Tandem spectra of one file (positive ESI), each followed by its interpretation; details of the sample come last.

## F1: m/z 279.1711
86.0958 999 C5H12N+
87.0999 57
103.0532 20
105.0680 20
120.0804 613 C8H10N+
121.0824 40
131.0467 22
166.0873 119 C9H12NO2+
247.0246 39
Assignment: [M+H]+ of C15H22N2O3; a weak lead is H-Leu-Phe-OH, CC(C)CC(N)C(=O)NC(Cc1ccccc1)C(=O)O or something close to it. Class: Carboxylic acids and derivatives. Retention time: 228 s.
Candidates for C15H22N2O3 [M+H]+, with the chance of each: H-Leu-Phe-OH, CC(C)CC(N)C(=O)NC(Cc1ccccc1)C(=O)O (53%); H-Ile-Phe, CCC(C)C(N)C(=O)NC(Cc1ccccc1)C(=O)O (6%); not listed (41%)

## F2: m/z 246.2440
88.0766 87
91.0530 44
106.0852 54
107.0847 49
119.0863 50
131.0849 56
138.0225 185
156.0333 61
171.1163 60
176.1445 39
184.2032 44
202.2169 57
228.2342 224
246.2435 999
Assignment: Ion C14H32NO2+, likely [M+H]+ of C14H31NO2; structure open. Retention time: 296 s.

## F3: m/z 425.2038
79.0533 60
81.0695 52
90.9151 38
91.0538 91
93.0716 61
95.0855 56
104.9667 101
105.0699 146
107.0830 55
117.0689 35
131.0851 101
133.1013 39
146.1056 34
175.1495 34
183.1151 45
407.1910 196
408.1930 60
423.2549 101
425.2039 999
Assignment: Losses from the precursor: H2O to 407.1910. By mass alone: 133.1013 C10H13+, 131.0851 C10H11+, 105.0699 C8H9+, 95.0855 C7H11+, 91.0538 C7H7+, 81.0695 C6H9+. Retention time: 325 s.

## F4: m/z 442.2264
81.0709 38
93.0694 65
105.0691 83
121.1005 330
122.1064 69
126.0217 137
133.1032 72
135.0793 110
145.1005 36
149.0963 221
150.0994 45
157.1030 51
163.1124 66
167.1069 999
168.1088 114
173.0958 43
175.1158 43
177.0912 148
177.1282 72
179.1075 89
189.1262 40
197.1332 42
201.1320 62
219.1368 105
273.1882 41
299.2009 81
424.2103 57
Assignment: By mass alone: 163.1124 C11H15O+, 93.0694 C7H9+. Retention time: 271 s.

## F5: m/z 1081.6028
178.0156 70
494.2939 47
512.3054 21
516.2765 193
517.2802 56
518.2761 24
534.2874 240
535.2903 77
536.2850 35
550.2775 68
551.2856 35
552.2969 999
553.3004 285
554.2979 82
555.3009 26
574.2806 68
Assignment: Composition C54H94N2NaO14S2+; not identified further. Much of the strong signal is not assigned to this ion. Retention time: 296 s.

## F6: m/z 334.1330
110.0692 58
123.0797 999 C8H11O+
124.0827 94
126.0217 49 C2H8NO3S+
136.0629 146
147.0831 64 C7H15OS+
149.0962 278 C10H13O+
150.0999 104
163.1115 206 C11H15O+
165.0928 161
Assignment: Best ion formula, uncertain: C14H24NO6S+. Another ion of the same compound would help confirm this. Retention time: 248 s.

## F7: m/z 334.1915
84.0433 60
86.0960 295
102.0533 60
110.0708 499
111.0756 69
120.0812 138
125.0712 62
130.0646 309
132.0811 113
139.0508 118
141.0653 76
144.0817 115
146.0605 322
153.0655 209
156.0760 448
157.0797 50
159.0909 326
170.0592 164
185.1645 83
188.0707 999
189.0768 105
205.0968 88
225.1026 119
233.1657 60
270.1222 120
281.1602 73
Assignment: By mass alone: 144.0817 C10H10N+, 141.0653 C6H9N2O2+, 132.0811 C9H10N+, 130.0646 C9H8N+, 120.0812 C8H10N+, 110.0708 C5H8N3+, 86.0960 C5H12N+. Retention time: 210 s.

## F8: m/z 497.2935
109.1004 152 C8H13+
121.1003 147 C9H13+
126.0215 548
135.1168 172 C10H15+
145.1013 194 C11H13+
147.1171 228 C11H15+
149.1327 142 C11H17+
159.1169 268 C12H15+
161.1324 229 C12H17+
173.1329 158 C13H17+
177.1278 135 C12H17O+
189.1649 140 C14H21+
201.1642 417 C15H21+
208.0646 293
213.1648 192 C16H21+
215.1803 330 C16H23+
227.1798 140 C17H23+
253.1963 191 C19H25+
321.2570 149 C24H33+
339.2686 406 C24H35O+
381.3158 174
399.3261 738 C27H43O2+
400.3283 209
417.3004 171 C26H41O4+
417.3370 448 C27H45O3+
418.3379 136
464.2835 999
465.2834 146
Assignment: Composition C27H45O6S+; not identified further. Class: Steroids and steroid derivatives. Retention time: 326 s.

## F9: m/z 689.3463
86.0961 84 C5H12N+
184.0729 103
187.1451 999 C9H19N2O2+
188.1493 84
201.0992 134 C7H13N4O3+
201.1218 80
212.0673 178
215.1396 445 C10H19N2O3+
216.1423 78
228.1320 76 C5H18N5O5+
229.0938 398
230.0774 136
247.1277 80
310.0675 109
327.0934 221
329.1825 233
344.1212 448
345.1200 125
361.1725 133
412.1837 92
443.2234 118
458.1895 155 C18H28N5O9+
475.2161 280
476.2189 84
541.2230 104
558.2515 157
672.3210 139 C28H46N7O12+
689.3480 233 precursor
Assignment: Ion C28H49N8O12+, likely [M+H]+ of C28H48N8O12; structure open. Retention time: 216 s.

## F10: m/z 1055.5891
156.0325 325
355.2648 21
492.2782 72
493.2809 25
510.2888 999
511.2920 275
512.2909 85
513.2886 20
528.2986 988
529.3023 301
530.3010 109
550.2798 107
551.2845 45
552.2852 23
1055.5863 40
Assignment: Best ion formula, uncertain: C54H91N2O14S2+. Retention time: 302 s.

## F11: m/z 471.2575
86.0955 488 C5H12N+
102.0548 220 C4H8NO2+
115.0868 293 C5H11N2O+
120.0653 406 C4H10NO3+
127.0854 292
129.0657 123 C5H9N2O2+
143.0803 157
143.1198 150
152.0333 139
155.0823 999 C7H11N2O2+
159.0769 435 C6H11N2O3+
169.0600 225 C7H9N2O3+
172.1093 198
177.0886 224 C7H9N6+
183.1136 178 C9H15N2O2+
186.0879 465 C7H12N3O3+
201.1229 296 C9H17N2O3+
212.1024 778 C9H14N3O3+
226.0827 145 C9H12N3O4+
240.1702 292 C12H22N3O2+
268.1653 163 C13H22N3O3+
270.1099 232
279.1796 167
280.1703 130
283.1397 121 C12H19N4O4+
287.1352 153 C11H19N4O5+
297.1908 346
325.1880 358 C15H25N4O4+
Assignment: Best ion formula, uncertain: C20H35N6O7+. This spectrum alone may not be enough to confirm it. Retention time: 224 s.
Candidates for C20H34N6O7 [M+H]+, with the chance of each: CC(C)CC(NC(=O)C(CCC(N)=O)NC(=O)C1CCCN1C(=O)C(N)CC(N)=O)C(=O)O (in silico) (8%); CCC(C)C(NC(=O)C(CCC(N)=O)NC(=O)C1CCCN1C(=O)C(N)CC(N)=O)C(=O)O (in silico) (4%); not listed (88%)

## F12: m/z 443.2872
86.0954 156 C5H12N+
120.0816 133 C8H10N+
136.0761 87 C8H10NO+
141.1019 37
171.1495 35
183.1497 999 C10H19N2O+
184.1541 134
185.1694 40
186.1243 61 C8H16N3O2+
187.1091 400 C8H15N2O3+
197.1296 30
199.1816 152 C11H23N2O+
201.1239 74 C9H17N2O3+
211.1439 537 C11H19N2O2+
212.1497 75
214.1220 32
215.1033 30
215.1411 96
216.1398 33
227.1780 55 C17H23+
229.1556 38
233.1501 47 C10H21N2O4+
324.2252 42
Assignment: Ion C21H39N4O6+, likely [M+H]+ of C21H38N4O6; structure open. This scan alone may not settle the call. Retention time: 230 s.

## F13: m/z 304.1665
118.0655 44 C8H8N+
130.0648 131 C9H8N+
132.0792 152
133.0827 57
142.0633 41
144.0812 238 C10H10N+
146.0595 454 C9H8NO+
147.0625 56
159.0920 607 C10H11N2+
160.0784 61
170.0600 106 C11H8NO+
188.0711 999 C11H10NO2+
189.0746 76
205.0978 130 C11H13N2O2+
Assignment: [M+H]+ of C16H21N3O3; a weak lead is Val-trp, CC(C)C(N)C(=O)NC(Cc1c[nH]c2ccccc12)C(=O)O or something close to it. Class: Carboxylic acids and derivatives. Retention time: 223 s.
Candidates for C16H21N3O3 [M+H]+, with the chance of each: Val-trp, CC(C)C(N)C(=O)NC(Cc1c[nH]c2ccccc12)C(=O)O (63%); 2-(2-aminopentanoylamino)-3-(1H-indol-3-yl)propanoic acid, CCCC(N)C(=O)NC(Cc1c[nH]c2ccccc12)C(=O)O (7%); tryptophylvaline, CC(C)C(NC(=O)C(N)Cc1c[nH]c2ccccc12)C(=O)O (4%); not listed (26%)

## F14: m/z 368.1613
88.0376 23
91.0528 91
118.0629 33
119.0497 81 C8H7O+
120.0820 31
130.0644 43 C9H8N+
132.0801 41 C9H10N+
136.0759 999 C8H10NO+
137.0788 84
144.0804 68 C10H10N+
146.0601 220 C9H8NO+
159.0914 89 C10H11N2+
170.0586 49
188.0714 799 C11H10NO2+
189.0745 77
205.0978 55 C11H13N2O2+
245.0927 25
260.1075 118 C18H14NO+
Assignment: [M+H]+ of C20H21N3O4; probably YW dipeptide, NC(Cc1ccc(O)cc1)C(=O)NC(Cc1c[nH]c2ccccc12)C(=O)O or a near isomer. Class: Carboxylic acids and derivatives. Retention time: 231 s.
Candidates for C20H21N3O4 [M+H]+, with the chance of each: YW dipeptide, NC(Cc1ccc(O)cc1)C(=O)NC(Cc1c[nH]c2ccccc12)C(=O)O (74%); not listed (26%)

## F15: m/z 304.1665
98.0609 22
116.0705 22
118.0656 57 C8H8N+
127.0857 55 C6H11N2O+
130.0655 95 C9H8N+
132.0812 181 C9H10N+
144.0813 199 C10H10N+
145.0849 22
146.0602 393 C9H8NO+
147.0632 27
159.0923 457 C10H11N2+
160.0798 26
160.0928 50
170.0600 85 C11H8NO+
171.0613 22
188.0710 999 C11H10NO2+
189.0755 84
205.0966 87 C11H13N2O2+
287.1371 25
Assignment: [M+H]+ of C16H21N3O3; a weak lead is Val-trp, CC(C)C(N)C(=O)NC(Cc1c[nH]c2ccccc12)C(=O)O or something close to it. Class: Carboxylic acids and derivatives. Retention time: 221 s.
Candidates for C16H21N3O3 [M+H]+, with the chance of each: Val-trp, CC(C)C(N)C(=O)NC(Cc1c[nH]c2ccccc12)C(=O)O (62%); 2-(2-aminopentanoylamino)-3-(1H-indol-3-yl)propanoic acid, CCCC(N)C(=O)NC(Cc1c[nH]c2ccccc12)C(=O)O (7%); tryptophylvaline, CC(C)C(NC(=O)C(N)Cc1c[nH]c2ccccc12)C(=O)O (4%); not listed (27%)

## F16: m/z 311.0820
92.0491 125 C6H6N+ (piece *c1ccc(N)cc1)
108.0441 370 C6H6NO+
127.0491 27
141.0537 36
154.0617 99 C6H8N3O2+ (piece *Nc1cc(OC)nc(OC)n1)
155.0692 56
156.0117 345 C6H6NO2S+ (piece *S(=O)(=O)c1ccc(N)cc1)
156.0771 999 C6H10N3O2+ (piece *Nc1cc(OC)nc(OC)n1)
157.0146 26
157.0487 20
157.0795 59
173.0585 88
218.0235 85 C6H8N3O4S+ (piece *S(=O)(=O)Nc1cc(OC)nc(OC)n1)
230.0806 47
245.1042 106 C12H13N4O2+
311.0818 176 precursor
Assignment: Likely Sulfadimethoxine, COc1cc(NS(=O)(=O)c2ccc(N)cc2)nc(OC)n1 (C12H14N4O4S, [M+H]+). Retention time: 284 s.
Candidates for C12H14N4O4S [M+H]+, with the chance of each: Sulfadimethoxine, COc1cc(NS(=O)(=O)c2ccc(N)cc2)nc(OC)n1 (79%); sulphamoprine, COc1cc(OC)nc(NS(=O)(=O)c2ccc(N)cc2)n1 (9%); Sulfadoxine, COc1ncnc(NS(=O)(=O)c2ccc(N)cc2)c1OC (5%); not listed (7%)

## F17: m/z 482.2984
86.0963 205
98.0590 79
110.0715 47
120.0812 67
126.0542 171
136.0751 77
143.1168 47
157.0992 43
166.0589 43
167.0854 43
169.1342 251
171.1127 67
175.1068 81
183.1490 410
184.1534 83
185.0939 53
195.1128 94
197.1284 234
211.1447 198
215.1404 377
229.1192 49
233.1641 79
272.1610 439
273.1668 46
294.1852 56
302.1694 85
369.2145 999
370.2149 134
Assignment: By mass alone: 169.1342 C9H17N2O+, 120.0812 C8H10N+, 86.0963 C5H12N+. Retention time: 218 s.

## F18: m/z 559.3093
86.0957 239 C5H12N+
143.1178 999 C7H15N2O+
144.1205 152
171.1138 951 C8H15N2O2+
172.1171 117
187.0711 285 C7H11N2O4+
188.0734 83
197.1295 78 C10H17N2O2+
199.1100 109 C12H13N3+•
203.1394 129 C9H19N2O3+
211.1795 118
215.1394 69 C10H19N2O3+
217.0820 82
227.1022 69 C10H15N2O4+
228.1353 73 C10H18N3O3+
230.0763 155 C8H12N3O5+
245.0806 69
254.1503 119 C12H20N3O3+
258.1110 107
282.1457 119 C13H20N3O4+
300.1554 318 C13H22N3O5+
314.1362 206
316.1339 77
332.1448 173 C13H22N3O7+
357.1769 340 C15H25N4O6+
371.1923 172 C16H27N4O6+
442.2710 125 C23H34N6O3+•
470.2573 89
Assignment: Ion C24H43N6O9+, likely [M+H]+ of C24H42N6O9; structure open. Retention time: 216 s.

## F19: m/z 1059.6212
156.0330 52 C3H10NO4S+
339.2695 34
494.2943 999
495.2974 295
496.2957 86 C23H46NO8S+
512.3042 103
513.3078 30
530.3145 105
531.3181 34
Assignment: Best ion formula, uncertain: C54H95N2O14S2+. Class: Steroids and steroid derivatives. Retention time: 293 s.
Candidates for C27H47NO7S [2M+H]+, with the chance of each: CC(CCC(=O)NC(CO)CS(=O)(=O)O)C1CCC2C3CCC4CC(O)CCC4(C)C3CC(O)C12C (11%); CC(CCC(=O)NC(CO)CS(=O)(=O)O)C1CCC2C3C(O)CC4CC(O)CCC4(C)C3CCC12C (in silico) (10%); CC(CCC(=O)N(C)CCS(=O)(=O)O)C1CCC2C3C(O)C(O)C4CC(O)CCC4(C)C3CCC12C (6%); CC(CCC(=O)NCC(O)CS(=O)(=O)O)C1CCC2C3C(O)CC4CC(O)CCC4(C)C3CCC12C (in silico) (4%); not listed (69%)

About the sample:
Organism: Kyphosus sandwicensis
Instrument: maXis
Study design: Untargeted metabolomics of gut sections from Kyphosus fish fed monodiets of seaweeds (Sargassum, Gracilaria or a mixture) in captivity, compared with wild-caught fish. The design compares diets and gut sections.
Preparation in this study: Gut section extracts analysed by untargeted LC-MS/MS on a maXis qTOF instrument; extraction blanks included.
Material: gut (foregut or midgut)
Treatment: Sargassum diet
Setting: farmed
Study: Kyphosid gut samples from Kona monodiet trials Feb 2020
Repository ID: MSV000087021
